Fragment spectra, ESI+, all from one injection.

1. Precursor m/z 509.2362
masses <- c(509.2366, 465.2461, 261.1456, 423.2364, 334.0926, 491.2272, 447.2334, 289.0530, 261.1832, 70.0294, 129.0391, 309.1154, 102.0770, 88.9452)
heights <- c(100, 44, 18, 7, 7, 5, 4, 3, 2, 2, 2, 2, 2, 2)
ion <- c("C24H38NaO10+ (precursor)", "C23H38NaO8+ (CO2 lost)", "C14H22NaO3+", "C21H36NaO7+ (C3H2O3 lost)", NA, "C24H36NaO9+ (H2O lost)", "C23H36NaO7+ (CH2O3 lost)", "C9H14NaO9+", "C15H26NaO2+", NA, NA, NA, NA, NA)
Interpretation: Best ion formula, uncertain: C24H38NaO10+. A better scan would help confirm this. Confidence 0.82. RT = 379 s

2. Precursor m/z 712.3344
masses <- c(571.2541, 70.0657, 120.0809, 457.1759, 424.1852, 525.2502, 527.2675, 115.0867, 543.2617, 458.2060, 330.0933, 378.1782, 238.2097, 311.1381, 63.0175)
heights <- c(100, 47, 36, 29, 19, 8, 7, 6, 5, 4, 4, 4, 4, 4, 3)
ion <- c("C32H35N4O6+ (C7H11NO2 lost)", "C4H8N+", "C8H10N+", "C27H25N2O5+", "C23H26N3O5+", NA, NA, "C5H11N2O+", NA, "C27H28N3O4+", NA, NA, NA, NA, NA)
Interpretation: Ion C39H46N5O8+, likely [M+H]+ of C39H45N5O8; structure open. Likely class: Carboxylic acids and derivatives. Confidence 0.86. RT = 380 s

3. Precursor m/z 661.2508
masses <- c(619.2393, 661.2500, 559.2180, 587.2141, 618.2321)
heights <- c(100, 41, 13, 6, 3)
ion <- c("C31H39O13+ (C2H2O lost)", "C33H41O14+ (precursor)", "C29H35O11+ (C4H6O3 lost)", "C30H35O12+ (C3H6O2 lost)", NA)
Interpretation: Best ion formula, uncertain: C33H41O14+. A better scan would help confirm this. Confidence 0.57. RT = 384 s

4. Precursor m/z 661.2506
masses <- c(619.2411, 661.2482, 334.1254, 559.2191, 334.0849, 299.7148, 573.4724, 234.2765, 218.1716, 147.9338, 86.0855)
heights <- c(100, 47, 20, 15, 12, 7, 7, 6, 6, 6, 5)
ion <- c("C31H39O13+ (C2H2O lost)", "C33H41O14+ (precursor)", "C14H22O9+•", "C29H35O11+ (C4H6O3 lost)", "C20H14O5+•", NA, NA, NA, NA, NA, NA)
Interpretation: Ion C33H41O14+, likely [M+H]+ of C33H40O14; structure open. A better scan would help confirm this. Confidence 0.81. RT = 385 s

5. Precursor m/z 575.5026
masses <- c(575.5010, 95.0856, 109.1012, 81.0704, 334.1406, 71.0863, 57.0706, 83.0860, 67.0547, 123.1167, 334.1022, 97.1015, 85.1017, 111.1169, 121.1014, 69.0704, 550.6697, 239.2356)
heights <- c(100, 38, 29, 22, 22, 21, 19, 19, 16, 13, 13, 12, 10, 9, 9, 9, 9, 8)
ion <- c("C37H67O4+ (precursor)", "C7H11+", "C8H13+", "C6H9+", NA, "C5H11+", "C4H9+", "C6H11+", "C5H7+", "C9H15+", NA, "C7H13+", "C6H13+", "C8H15+", "C9H13+", "C5H9+", NA, NA)
Interpretation: Best ion formula, uncertain: C37H67O4+. RT = 396 s

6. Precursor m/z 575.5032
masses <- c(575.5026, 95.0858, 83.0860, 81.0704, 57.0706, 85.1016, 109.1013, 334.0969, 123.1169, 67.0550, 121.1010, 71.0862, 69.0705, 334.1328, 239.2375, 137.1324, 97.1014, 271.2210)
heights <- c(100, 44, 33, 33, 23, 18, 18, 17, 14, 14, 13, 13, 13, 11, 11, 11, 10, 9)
ion <- c("C37H67O4+ (precursor)", "C7H11+", "C6H11+", "C6H9+", "C4H9+", "C6H13+", "C8H13+", NA, "C9H15+", "C5H7+", "C9H13+", "C5H11+", "C5H9+", NA, "C16H31O+", "C10H17+", "C7H13+", NA)
Interpretation: Ion C37H67O4+, likely [M+H-H2O]+ of C37H68O5; structure open. Confidence 0.79. RT = 398 s

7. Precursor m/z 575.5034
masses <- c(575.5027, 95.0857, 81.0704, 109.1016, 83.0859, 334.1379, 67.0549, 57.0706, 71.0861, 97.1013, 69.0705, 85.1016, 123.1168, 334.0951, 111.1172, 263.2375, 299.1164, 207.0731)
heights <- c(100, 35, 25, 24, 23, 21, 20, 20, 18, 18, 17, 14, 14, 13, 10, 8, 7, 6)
ion <- c("C37H67O4+ (precursor)", "C7H11+", "C6H9+", "C8H13+", "C6H11+", NA, "C5H7+", "C4H9+", "C5H11+", "C7H13+", "C5H9+", "C6H13+", "C9H15+", NA, "C8H15+", "C18H31O+", NA, NA)
Interpretation: Ion C37H67O4+, likely [M+H-H2O]+ of C37H68O5; structure open. Confidence 0.72. RT = 399 s

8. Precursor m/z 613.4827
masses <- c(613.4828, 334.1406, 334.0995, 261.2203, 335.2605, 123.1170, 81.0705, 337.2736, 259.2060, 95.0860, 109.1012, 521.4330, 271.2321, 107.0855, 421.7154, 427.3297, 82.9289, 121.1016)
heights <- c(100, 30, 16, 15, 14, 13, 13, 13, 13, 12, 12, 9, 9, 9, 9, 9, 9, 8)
ion <- c("C39H65O5+ (precursor)", NA, NA, "C18H29O+", NA, "C9H15+", "C6H9+", "C21H37O3+", "C18H27O+", "C7H11+", "C8H13+", "C36H57O2+ (C3H8O3 lost)", NA, "C8H11+", NA, NA, NA, "C9H13+")
Interpretation: Best ion formula, uncertain: C39H65O5+. Confidence 0.77. RT = 399 s

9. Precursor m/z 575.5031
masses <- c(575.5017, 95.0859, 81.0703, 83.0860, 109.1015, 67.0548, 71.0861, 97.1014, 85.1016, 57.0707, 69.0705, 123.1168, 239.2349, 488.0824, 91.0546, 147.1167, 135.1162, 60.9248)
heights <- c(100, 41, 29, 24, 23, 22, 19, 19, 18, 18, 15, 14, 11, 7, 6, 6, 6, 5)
ion <- c("C37H67O4+ (precursor)", "C7H11+", "C6H9+", "C6H11+", "C8H13+", "C5H7+", "C5H11+", "C7H13+", "C6H13+", "C4H9+", "C5H9+", "C9H15+", NA, NA, "C7H7+", "C11H15+", "C10H15+", NA)
Interpretation: Ion C37H67O4+, likely [M+H-H2O]+ of C37H68O5; structure open. Confidence 0.74. RT = 401 s

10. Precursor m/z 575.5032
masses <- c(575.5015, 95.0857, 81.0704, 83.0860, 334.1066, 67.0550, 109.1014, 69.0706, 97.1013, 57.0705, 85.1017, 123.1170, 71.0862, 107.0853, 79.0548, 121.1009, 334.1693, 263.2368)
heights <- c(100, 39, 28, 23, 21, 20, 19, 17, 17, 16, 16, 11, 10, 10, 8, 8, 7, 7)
ion <- c("C37H67O4+ (precursor)", "C7H11+", "C6H9+", "C6H11+", NA, "C5H7+", "C8H13+", "C5H9+", "C7H13+", "C4H9+", "C6H13+", "C9H15+", "C5H11+", "C8H11+", "C6H7+", "C9H13+", NA, "C18H31O+")
Interpretation: Ion C37H67O4+, likely [M+H-H2O]+ of C37H68O5; structure open. Likely class: Glycerolipids. Confidence 0.83. RT = 402 s

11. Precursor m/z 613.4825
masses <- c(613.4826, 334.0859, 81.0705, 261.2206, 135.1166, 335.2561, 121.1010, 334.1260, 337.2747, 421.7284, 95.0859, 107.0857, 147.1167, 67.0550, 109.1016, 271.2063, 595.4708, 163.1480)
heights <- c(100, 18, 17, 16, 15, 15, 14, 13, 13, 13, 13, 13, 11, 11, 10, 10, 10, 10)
ion <- c("C39H65O5+ (precursor)", NA, "C6H9+", "C18H29O+", "C10H15+", NA, "C9H13+", NA, "C21H37O3+", NA, "C7H11+", "C8H11+", "C11H15+", "C5H7+", "C8H13+", "C19H27O+", "C39H63O4+ (H2O lost)", "C12H19+")
Interpretation: Best ion formula, uncertain: C39H65O5+. Confidence 0.82. RT = 402 s

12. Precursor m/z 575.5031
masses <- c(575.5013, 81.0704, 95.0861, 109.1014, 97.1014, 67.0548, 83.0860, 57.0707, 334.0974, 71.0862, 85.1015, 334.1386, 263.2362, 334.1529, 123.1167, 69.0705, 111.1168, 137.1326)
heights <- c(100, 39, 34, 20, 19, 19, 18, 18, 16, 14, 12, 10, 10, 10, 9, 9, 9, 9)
ion <- c("C37H67O4+ (precursor)", "C6H9+", "C7H11+", "C8H13+", "C7H13+", "C5H7+", "C6H11+", "C4H9+", NA, "C5H11+", "C6H13+", NA, "C18H31O+", NA, "C9H15+", "C5H9+", "C8H15+", "C10H17+")
Interpretation: Ion C37H67O4+, likely [M+H-H2O]+ of C37H68O5; structure open. Confidence 0.73. RT = 403 s

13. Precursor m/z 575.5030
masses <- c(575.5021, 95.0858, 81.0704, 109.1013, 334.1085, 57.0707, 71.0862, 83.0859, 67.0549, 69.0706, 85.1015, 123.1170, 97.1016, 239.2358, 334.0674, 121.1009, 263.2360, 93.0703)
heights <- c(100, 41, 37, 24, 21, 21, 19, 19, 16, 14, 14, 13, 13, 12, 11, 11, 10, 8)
ion <- c("C37H67O4+ (precursor)", "C7H11+", "C6H9+", "C8H13+", NA, "C4H9+", "C5H11+", "C6H11+", "C5H7+", "C5H9+", "C6H13+", "C9H15+", "C7H13+", "C16H31O+", NA, "C9H13+", "C18H31O+", "C7H9+")
Interpretation: Ion C37H67O4+, likely [M+H-H2O]+ of C37H68O5; structure open. Confidence 0.73. RT = 403 s

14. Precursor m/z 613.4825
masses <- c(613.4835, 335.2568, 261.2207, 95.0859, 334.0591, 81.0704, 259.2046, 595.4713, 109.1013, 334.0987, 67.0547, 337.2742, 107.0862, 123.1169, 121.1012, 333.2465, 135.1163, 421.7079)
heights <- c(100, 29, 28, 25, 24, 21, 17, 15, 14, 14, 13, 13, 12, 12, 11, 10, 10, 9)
ion <- c("C39H65O5+ (precursor)", "C21H35O3+", "C18H29O+", "C7H11+", NA, "C6H9+", "C18H27O+", "C39H63O4+ (H2O lost)", "C8H13+", NA, "C5H7+", "C21H37O3+", "C8H11+", "C9H15+", "C9H13+", NA, "C10H15+", NA)
Interpretation: Ion C39H65O5+, likely [M+H]+ of C39H64O5; structure open. Confidence 0.90. RT = 404 s

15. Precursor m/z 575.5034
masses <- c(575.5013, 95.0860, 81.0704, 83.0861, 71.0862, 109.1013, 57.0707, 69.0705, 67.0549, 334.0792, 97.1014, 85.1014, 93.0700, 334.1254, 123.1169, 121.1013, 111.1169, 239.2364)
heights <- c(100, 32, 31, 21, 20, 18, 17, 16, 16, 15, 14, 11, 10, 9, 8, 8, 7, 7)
ion <- c("C37H67O4+ (precursor)", "C7H11+", "C6H9+", "C6H11+", "C5H11+", "C8H13+", "C4H9+", "C5H9+", "C5H7+", NA, "C7H13+", "C6H13+", "C7H9+", NA, "C9H15+", "C9H13+", "C8H15+", "C16H31O+")
Interpretation: Ion C37H67O4+, likely [M+H-H2O]+ of C37H68O5; structure open. Confidence 0.78. RT = 404 s

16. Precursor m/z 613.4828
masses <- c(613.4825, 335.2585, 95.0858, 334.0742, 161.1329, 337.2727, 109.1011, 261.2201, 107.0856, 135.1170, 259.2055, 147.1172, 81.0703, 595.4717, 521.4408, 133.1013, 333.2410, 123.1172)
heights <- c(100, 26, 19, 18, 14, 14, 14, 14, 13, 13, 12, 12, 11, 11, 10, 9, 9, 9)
ion <- c("C39H65O5+ (precursor)", "C21H35O3+", "C7H11+", NA, "C12H17+", "C21H37O3+", "C8H13+", "C18H29O+", "C8H11+", "C10H15+", "C18H27O+", "C11H15+", "C6H9+", "C39H63O4+ (H2O lost)", NA, "C10H13+", "C21H33O3+", "C9H15+")
Interpretation: Best ion formula, uncertain: C39H65O5+. RT = 405 s

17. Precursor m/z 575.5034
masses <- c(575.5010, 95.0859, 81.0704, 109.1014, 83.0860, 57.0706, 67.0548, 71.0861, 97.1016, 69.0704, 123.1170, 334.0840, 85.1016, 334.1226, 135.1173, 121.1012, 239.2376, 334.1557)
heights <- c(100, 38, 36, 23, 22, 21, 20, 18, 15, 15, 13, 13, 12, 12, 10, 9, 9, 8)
ion <- c("C37H67O4+ (precursor)", "C7H11+", "C6H9+", "C8H13+", "C6H11+", "C4H9+", "C5H7+", "C5H11+", "C7H13+", "C5H9+", "C9H15+", NA, "C6H13+", NA, "C10H15+", "C9H13+", "C16H31O+", NA)
Interpretation: Ion C37H67O4+, likely [M+H-H2O]+ of C37H68O5; structure open. Confidence 0.73. RT = 405 s

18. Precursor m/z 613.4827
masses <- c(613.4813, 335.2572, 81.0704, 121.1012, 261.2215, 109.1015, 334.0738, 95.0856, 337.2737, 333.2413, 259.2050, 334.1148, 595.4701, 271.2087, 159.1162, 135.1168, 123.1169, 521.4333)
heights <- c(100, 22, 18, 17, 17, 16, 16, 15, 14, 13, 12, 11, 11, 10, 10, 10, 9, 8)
ion <- c("C39H65O5+ (precursor)", "C21H35O3+", "C6H9+", "C9H13+", "C18H29O+", "C8H13+", NA, "C7H11+", "C21H37O3+", "C21H33O3+", "C18H27O+", NA, "C39H63O4+ (H2O lost)", NA, "C12H15+", "C10H15+", "C9H15+", "C36H57O2+ (C3H8O3 lost)")
Interpretation: Ion C39H65O5+, likely [M+H]+ of C39H64O5; structure open. Confidence 0.84. RT = 406 s

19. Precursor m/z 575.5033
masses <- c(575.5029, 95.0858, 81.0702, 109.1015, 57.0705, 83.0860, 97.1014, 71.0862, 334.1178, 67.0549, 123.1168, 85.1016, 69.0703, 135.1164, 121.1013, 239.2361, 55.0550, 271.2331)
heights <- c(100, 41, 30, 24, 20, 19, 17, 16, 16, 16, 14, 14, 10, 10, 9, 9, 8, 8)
ion <- c("C37H67O4+ (precursor)", "C7H11+", "C6H9+", "C8H13+", "C4H9+", "C6H11+", "C7H13+", "C5H11+", NA, "C5H7+", "C9H15+", "C6H13+", "C5H9+", "C10H15+", "C9H13+", "C16H31O+", "C4H7+", NA)
Interpretation: Ion C37H67O4+, likely [M+H-H2O]+ of C37H68O5; structure open. Confidence 0.80. RT = 407 s

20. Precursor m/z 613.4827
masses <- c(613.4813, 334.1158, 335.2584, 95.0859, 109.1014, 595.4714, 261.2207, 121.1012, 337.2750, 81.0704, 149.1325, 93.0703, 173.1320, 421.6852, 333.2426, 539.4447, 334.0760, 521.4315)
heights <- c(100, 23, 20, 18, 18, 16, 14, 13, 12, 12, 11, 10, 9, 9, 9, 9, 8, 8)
ion <- c("C39H65O5+ (precursor)", NA, "C21H35O3+", "C7H11+", "C8H13+", "C39H63O4+ (H2O lost)", "C18H29O+", "C9H13+", "C21H37O3+", "C6H9+", "C11H17+", "C7H9+", "C13H17+", NA, "C21H33O3+", "C36H59O3+ (C3H6O2 lost)", NA, NA)
Interpretation: Composition C39H65O5+; not identified further. Confidence 0.96. RT = 408 s

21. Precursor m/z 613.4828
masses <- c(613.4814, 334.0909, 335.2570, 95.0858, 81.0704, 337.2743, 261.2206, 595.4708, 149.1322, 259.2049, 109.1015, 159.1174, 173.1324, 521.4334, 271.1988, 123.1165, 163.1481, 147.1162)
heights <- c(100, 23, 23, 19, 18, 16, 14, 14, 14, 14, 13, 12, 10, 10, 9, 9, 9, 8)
ion <- c("C39H65O5+ (precursor)", NA, "C21H35O3+", "C7H11+", "C6H9+", "C21H37O3+", "C18H29O+", "C39H63O4+ (H2O lost)", "C11H17+", "C18H27O+", "C8H13+", "C12H15+", "C13H17+", "C36H57O2+ (C3H8O3 lost)", NA, "C9H15+", "C12H19+", "C11H15+")
Interpretation: Composition C39H65O5+; not identified further. Confidence 1.00. RT = 409 s

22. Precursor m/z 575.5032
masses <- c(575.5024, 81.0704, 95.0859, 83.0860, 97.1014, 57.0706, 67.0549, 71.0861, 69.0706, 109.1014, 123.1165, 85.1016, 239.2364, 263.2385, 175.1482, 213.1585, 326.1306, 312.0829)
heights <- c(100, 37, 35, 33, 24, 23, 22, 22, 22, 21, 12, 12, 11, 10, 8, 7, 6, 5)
ion <- c("C37H67O4+ (precursor)", "C6H9+", "C7H11+", "C6H11+", "C7H13+", "C4H9+", "C5H7+", "C5H11+", "C5H9+", "C8H13+", "C9H15+", "C6H13+", "C16H31O+", NA, "C13H19+", NA, NA, NA)
Interpretation: Ion C37H67O4+, likely [M+H-H2O]+ of C37H68O5; structure open. Confidence 0.73. RT = 409 s

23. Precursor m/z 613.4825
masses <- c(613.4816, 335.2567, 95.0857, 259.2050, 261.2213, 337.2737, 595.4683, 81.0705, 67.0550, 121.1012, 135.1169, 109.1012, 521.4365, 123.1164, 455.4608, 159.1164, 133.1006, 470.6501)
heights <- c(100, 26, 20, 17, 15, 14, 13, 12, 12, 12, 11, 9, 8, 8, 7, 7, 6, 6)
ion <- c("C39H65O5+ (precursor)", "C21H35O3+", "C7H11+", "C18H27O+", "C18H29O+", "C21H37O3+", NA, "C6H9+", "C5H7+", "C9H13+", "C10H15+", "C8H13+", "C36H57O2+ (C3H8O3 lost)", "C9H15+", "C33H59+ (C6H6O5 lost)", "C12H15+", "C10H13+", NA)
Interpretation: Best ion formula, uncertain: C39H65O5+. RT = 410 s

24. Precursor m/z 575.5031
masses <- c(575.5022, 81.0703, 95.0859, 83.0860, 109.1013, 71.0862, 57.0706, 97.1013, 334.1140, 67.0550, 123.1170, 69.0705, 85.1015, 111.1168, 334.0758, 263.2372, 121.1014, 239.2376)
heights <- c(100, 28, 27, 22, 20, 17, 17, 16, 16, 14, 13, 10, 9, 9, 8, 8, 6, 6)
ion <- c("C37H67O4+ (precursor)", "C6H9+", "C7H11+", "C6H11+", "C8H13+", "C5H11+", "C4H9+", "C7H13+", NA, "C5H7+", "C9H15+", "C5H9+", "C6H13+", "C8H15+", NA, "C18H31O+", "C9H13+", "C16H31O+")
Interpretation: Ion C37H67O4+, likely [M+H-H2O]+ of C37H68O5; structure open. Confidence 0.73. RT = 410 s

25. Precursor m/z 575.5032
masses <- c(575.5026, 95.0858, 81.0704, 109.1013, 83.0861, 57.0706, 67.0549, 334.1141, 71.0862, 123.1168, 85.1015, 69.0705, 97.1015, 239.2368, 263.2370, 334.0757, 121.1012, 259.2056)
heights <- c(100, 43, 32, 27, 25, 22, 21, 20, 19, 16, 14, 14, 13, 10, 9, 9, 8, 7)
ion <- c("C37H67O4+ (precursor)", "C7H11+", "C6H9+", "C8H13+", "C6H11+", "C4H9+", "C5H7+", NA, "C5H11+", "C9H15+", "C6H13+", "C5H9+", "C7H13+", "C16H31O+", "C18H31O+", NA, "C9H13+", "C18H27O+")
Interpretation: Ion C37H67O4+, likely [M+H-H2O]+ of C37H68O5; structure open. Confidence 0.74. RT = 413 s

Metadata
Organism: Tilia americana
Instrument: Orbitrap Fusion
Setting: botanical garden, adult live plants
Material: leaf
Title: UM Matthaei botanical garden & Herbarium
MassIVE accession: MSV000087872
